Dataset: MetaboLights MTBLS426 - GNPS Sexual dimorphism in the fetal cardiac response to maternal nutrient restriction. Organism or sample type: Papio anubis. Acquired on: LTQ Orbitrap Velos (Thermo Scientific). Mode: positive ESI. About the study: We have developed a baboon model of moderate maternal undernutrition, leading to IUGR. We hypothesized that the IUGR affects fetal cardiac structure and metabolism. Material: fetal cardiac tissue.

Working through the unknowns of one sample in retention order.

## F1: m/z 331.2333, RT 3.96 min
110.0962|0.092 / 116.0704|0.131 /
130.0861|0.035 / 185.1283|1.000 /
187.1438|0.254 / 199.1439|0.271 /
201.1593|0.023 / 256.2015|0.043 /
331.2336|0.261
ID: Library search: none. Tentative formulas, best first: C15H31N4O4+, score 0.57. If right, neutral C15H30N4O4, [M+H]+. If C15H31N4O4+: fragments: 256.2015 C13H26N3O2+, 199.1439 C10H19N2O2+, 187.1438 C9H19N2O2+, 185.1283 C9H17N2O2+, 116.0704 C5H10NO2+, 110.0962 C7H12N+.

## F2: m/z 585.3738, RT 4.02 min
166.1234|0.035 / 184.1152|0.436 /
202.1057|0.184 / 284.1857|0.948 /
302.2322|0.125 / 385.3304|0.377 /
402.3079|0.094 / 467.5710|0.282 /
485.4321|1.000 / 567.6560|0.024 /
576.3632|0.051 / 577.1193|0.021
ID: Tentative composition C30H53N2O9+. A better scan would help confirm this. Some main peaks are unassigned, so the spectrum may be mixed.

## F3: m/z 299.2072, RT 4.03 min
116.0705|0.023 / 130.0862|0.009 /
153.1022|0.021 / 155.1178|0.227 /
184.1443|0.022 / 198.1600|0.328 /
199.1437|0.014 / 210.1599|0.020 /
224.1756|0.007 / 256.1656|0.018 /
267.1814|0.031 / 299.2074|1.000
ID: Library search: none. Tentative formulas, best first: C14H27N4O3+, score 0.84. If right, neutral C14H26N4O3, [M+H]+. If C14H27N4O3+: fragments: 267.1814 C13H23N4O2+, 256.1656 C12H22N3O3+, 210.1599 C11H20N3O+, 199.1437 C10H19N2O2+, 198.1600 C10H20N3O+, 184.1443 C9H18N3O+, 155.1178 C8H15N2O+, 153.1022 C8H13N2O+, 116.0705 C5H10NO2+.

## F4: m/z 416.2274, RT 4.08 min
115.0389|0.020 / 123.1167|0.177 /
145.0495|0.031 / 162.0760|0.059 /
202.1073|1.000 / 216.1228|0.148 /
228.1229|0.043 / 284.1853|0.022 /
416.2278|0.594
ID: Tentative composition C20H34NO8+. A better scan would help confirm this.
Peak formulas, by exact mass: 123.1167: C9H15+; 162.0760: C6H12NO4+; 202.1073: C9H16NO4+; 216.1228: C10H18NO4+; 228.1229: C11H18NO4+; 416.2278: C20H34NO8+ (precursor)

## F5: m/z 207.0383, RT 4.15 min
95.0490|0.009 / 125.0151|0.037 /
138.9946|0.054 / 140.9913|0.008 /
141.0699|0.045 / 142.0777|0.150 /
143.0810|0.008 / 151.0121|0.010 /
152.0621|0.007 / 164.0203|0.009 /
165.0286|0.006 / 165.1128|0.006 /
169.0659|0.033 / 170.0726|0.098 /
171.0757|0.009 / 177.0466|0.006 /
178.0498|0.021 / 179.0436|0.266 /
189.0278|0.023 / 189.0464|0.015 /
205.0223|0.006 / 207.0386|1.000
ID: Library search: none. Formula: undetermined. Precursor loses CO to 179.0436.

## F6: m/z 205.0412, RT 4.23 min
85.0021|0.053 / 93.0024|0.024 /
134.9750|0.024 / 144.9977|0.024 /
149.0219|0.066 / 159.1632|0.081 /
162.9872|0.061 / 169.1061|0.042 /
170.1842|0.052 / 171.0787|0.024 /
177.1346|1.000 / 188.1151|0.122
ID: Composition C12H10ClO+; not identified further. A better scan would help confirm this. Some main peaks are unassigned, so the spectrum may be mixed.

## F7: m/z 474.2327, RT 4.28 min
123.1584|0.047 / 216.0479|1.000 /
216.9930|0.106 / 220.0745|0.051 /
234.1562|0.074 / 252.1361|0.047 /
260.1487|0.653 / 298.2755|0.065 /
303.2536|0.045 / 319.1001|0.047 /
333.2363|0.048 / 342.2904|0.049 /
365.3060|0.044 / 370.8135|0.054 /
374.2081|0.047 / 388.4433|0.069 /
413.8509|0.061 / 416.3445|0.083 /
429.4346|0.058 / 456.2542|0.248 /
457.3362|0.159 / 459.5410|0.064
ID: Tentative composition C22H36NO10+.
Peak formulas, by exact mass: 220.0745: C15H10NO+; 260.1487: C12H22NO5+

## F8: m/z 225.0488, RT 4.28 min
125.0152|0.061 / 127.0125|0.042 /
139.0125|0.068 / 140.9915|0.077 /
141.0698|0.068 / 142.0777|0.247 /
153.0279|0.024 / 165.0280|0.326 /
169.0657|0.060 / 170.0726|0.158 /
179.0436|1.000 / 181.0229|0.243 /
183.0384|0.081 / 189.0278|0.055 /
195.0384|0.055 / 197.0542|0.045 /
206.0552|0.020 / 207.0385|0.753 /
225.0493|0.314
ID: Tentative composition C12H12ClO2+. What was isolated is the M+2 isotope of that ion.

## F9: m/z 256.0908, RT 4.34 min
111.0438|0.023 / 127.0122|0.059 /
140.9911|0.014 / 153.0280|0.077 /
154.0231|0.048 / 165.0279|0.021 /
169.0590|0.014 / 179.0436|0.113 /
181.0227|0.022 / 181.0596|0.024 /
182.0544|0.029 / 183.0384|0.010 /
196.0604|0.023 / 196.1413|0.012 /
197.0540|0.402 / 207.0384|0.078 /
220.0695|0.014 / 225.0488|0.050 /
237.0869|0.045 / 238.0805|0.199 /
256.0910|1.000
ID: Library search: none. Formula: undetermined. Precursor loses H2O to 238.0805, CH5N to 225.0488.

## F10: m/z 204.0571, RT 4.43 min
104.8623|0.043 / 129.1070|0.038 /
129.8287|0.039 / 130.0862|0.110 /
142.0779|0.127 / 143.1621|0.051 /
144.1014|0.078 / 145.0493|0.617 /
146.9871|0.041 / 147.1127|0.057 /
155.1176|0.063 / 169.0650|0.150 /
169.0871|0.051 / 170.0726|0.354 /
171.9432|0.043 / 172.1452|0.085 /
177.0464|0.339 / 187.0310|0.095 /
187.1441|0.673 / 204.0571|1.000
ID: Tentative composition C12H11ClN+.

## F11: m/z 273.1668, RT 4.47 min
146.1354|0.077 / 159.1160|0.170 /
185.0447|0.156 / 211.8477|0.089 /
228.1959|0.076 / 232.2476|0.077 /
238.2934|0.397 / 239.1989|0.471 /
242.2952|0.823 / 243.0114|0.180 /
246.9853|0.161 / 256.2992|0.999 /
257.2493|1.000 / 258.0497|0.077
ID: Composition C12H26NaO5+; not identified further. Another ion of the same compound would help confirm this. Some main peaks are unassigned, so the spectrum may be mixed.

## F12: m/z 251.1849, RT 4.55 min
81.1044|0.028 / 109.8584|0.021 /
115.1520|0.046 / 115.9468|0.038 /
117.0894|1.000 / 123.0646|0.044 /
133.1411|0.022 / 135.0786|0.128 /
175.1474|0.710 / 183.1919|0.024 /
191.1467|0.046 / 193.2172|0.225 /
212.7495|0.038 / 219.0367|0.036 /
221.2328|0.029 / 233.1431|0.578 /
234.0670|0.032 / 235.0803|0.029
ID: Tentative composition C12H27O5+. A better scan would help confirm this. Some main peaks are unassigned, so the spectrum may be mixed.

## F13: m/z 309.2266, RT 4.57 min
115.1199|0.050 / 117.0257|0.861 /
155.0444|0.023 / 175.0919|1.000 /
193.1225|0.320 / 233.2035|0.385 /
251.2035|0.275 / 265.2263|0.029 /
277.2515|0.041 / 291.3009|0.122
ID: Tentative composition C15H33O6+. A better scan would help confirm this. Some main peaks are unassigned, so the spectrum may be mixed.

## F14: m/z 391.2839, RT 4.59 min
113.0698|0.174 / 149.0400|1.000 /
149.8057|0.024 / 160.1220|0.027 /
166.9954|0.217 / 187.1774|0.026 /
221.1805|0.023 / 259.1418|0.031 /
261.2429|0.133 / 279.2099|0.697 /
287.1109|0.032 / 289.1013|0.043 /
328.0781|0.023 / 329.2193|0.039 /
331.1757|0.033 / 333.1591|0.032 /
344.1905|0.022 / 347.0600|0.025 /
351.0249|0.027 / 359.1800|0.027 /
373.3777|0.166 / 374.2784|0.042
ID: Tentative composition C24H39O4+.

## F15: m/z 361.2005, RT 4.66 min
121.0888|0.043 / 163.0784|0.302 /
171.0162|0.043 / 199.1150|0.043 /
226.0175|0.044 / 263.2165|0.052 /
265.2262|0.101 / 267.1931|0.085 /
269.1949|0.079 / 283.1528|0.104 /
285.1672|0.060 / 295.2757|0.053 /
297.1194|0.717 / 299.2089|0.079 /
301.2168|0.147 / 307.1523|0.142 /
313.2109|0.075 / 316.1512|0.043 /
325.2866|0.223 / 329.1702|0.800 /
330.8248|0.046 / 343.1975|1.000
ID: Tentative composition C21H29O5+. Some main peaks are unassigned, so the spectrum may be mixed.
